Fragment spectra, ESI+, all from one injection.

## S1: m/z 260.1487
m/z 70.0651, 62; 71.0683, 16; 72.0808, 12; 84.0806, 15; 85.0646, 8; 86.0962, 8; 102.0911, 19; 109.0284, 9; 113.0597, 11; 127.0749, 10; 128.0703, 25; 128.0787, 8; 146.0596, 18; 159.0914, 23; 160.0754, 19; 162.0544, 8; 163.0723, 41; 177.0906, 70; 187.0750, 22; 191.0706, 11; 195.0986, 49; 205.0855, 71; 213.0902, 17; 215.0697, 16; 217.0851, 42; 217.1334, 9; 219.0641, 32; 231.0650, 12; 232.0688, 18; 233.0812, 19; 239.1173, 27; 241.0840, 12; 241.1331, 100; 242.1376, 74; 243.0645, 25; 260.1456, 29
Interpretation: Best ion formula, uncertain: C12H22NO5+. Another ion of the same compound would help confirm this. It comes off at 53 s.

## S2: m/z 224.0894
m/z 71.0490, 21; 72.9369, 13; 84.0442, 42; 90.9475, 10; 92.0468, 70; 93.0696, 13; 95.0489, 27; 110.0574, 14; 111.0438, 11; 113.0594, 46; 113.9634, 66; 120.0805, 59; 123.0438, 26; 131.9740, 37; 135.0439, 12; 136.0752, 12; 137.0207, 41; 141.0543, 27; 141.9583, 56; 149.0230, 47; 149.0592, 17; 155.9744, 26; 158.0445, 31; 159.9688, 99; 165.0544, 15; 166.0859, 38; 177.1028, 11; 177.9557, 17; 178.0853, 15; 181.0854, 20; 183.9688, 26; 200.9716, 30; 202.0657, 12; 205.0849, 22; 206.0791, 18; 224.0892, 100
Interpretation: Best ion formula, uncertain: C9H15NNaO4+. Another ion of the same compound would help confirm this. It comes off at 50 s.
Assigned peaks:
224.0892: precursor
206.0791: C9H13NNaO3+
166.0859: C9H12NO2+
165.0544: C9H9O3+
158.0445: C6H8NO4+
149.0592: C9H9O2+
141.0543: C7H9O3+
137.0207: C5H6NaO3+
136.0752: C8H10NO+
135.0439: C8H7O2+
123.0438: C7H7O2+
120.0805: C8H10N+
113.0594: C6H9O2+
111.0438: C6H7O2+
110.0574: C4H9NNaO+
95.0489: C6H7O+
93.0696: C7H9+
92.0468: C4H7NNa+
84.0442: C4H6NO+
71.0490: C4H7O+

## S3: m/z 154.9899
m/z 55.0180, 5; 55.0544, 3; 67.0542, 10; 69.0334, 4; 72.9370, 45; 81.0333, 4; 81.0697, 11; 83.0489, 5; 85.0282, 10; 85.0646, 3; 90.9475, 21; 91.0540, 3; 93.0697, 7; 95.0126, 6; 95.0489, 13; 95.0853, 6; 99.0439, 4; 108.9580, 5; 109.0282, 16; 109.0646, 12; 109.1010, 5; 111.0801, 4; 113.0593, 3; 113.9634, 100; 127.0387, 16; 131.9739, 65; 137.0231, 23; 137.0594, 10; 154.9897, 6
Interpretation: Probably not a sample metabolite as such: iron adduct ion, FeC4H7N2O+. It comes off at 52 s.

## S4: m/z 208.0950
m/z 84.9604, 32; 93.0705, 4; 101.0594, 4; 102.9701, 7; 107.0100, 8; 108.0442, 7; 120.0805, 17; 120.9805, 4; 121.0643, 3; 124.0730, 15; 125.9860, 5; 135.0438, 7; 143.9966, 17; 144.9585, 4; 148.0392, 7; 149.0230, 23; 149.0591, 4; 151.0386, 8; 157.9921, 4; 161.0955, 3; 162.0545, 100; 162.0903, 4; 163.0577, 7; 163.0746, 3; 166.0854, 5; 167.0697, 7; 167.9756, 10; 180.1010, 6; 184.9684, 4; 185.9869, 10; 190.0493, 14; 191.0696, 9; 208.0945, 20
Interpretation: Mass differences fit C2H6O to 162.0545. Small ions: 120.0805 C8H10N+, 108.0442 C6H6NO+. Possible markers: 120.0805 (phenylalanine immonium). No confident formula. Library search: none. It comes off at 51 s.

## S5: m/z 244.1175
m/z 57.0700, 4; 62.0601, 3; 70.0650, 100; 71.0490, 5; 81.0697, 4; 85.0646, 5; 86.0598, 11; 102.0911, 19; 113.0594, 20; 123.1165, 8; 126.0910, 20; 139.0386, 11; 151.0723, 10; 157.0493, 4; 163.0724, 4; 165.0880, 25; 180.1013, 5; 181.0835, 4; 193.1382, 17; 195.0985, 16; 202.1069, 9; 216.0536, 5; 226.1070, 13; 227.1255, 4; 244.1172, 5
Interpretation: C11H18NO5+; most likely C11H17NO5 as [M+H]+. No structure assigned. It comes off at 51 s.
Assigned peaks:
244.1172: precursor
226.1070: C11H16NO4+
202.1069: C9H16NO4+
180.1013: C10H14NO2+
157.0493: C7H9O4+
139.0386: C7H7O3+
126.0910: C7H12NO+
123.1165: C9H15+
113.0594: C6H9O2+
102.0911: C5H12NO+
86.0598: C4H8NO+
85.0646: C5H9O+
71.0490: C4H7O+
70.0650: C4H8N+
57.0700: C4H9+

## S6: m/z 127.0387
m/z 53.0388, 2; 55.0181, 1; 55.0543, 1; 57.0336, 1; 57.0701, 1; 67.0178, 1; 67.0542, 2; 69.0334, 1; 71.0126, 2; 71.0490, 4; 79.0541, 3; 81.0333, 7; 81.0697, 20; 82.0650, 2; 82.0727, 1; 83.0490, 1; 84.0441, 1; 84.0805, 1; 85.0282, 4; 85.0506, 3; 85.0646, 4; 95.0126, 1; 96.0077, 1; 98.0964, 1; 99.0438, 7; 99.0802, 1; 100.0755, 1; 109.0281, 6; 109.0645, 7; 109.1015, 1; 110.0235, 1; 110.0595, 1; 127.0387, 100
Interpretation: Ion formula C6H7O3+; adduct and structure open. It comes off at 53 s.

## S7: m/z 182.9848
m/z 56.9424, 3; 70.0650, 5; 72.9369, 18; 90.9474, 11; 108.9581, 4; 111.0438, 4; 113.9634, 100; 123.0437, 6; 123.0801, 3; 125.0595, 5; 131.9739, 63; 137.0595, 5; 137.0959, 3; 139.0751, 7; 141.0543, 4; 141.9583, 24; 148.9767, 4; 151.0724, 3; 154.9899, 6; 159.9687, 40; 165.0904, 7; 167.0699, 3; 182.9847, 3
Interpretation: Probably not a sample metabolite as such: iron adduct ion, FeC5H7N2O2+. A better scan would help confirm this. It comes off at 52 s.

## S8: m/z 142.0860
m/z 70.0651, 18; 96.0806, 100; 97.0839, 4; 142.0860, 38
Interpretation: C7H12NO2+; most likely C7H11NO2 as [M+H]+. No structure assigned. It comes off at 53 s.
Assigned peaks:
142.0860: precursor
96.0806: C6H10N+
70.0651: C4H8N+

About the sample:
Organism listed for the study: Alternaria
Acquired on: Q Exactive
Sample: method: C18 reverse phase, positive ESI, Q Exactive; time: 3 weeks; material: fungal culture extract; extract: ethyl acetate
Dataset: Chemical and Genetic Fungal Diversity
MassIVE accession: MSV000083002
